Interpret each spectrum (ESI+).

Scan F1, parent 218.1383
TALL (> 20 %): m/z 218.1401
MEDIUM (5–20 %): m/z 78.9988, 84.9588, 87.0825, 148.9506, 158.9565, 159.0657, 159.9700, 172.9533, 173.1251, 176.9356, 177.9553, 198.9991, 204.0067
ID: Composition C10H20NO4+; not identified further. This scan alone may not settle the call. tR 0.8 min.

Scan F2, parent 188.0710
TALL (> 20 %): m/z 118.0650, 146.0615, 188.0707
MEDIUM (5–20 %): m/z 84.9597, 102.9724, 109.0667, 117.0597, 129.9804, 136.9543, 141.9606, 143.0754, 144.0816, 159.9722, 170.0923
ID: Composition C11H10NO2+; not identified further. tR 0.8 min.

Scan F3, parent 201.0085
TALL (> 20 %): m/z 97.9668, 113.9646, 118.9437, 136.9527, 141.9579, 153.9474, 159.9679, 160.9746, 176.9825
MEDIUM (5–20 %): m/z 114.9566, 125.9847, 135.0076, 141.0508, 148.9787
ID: Likely inorganic or metal-containing ion. tR 0.9 min.

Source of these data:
Organism: Homo sapiens
Instrument: maXis 4G
Study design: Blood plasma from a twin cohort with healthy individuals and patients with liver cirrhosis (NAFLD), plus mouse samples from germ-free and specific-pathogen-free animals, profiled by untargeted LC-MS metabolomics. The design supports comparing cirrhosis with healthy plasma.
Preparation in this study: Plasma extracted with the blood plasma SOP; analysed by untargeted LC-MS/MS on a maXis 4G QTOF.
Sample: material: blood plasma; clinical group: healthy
Dataset: Nobel twin study blood plasma
Repository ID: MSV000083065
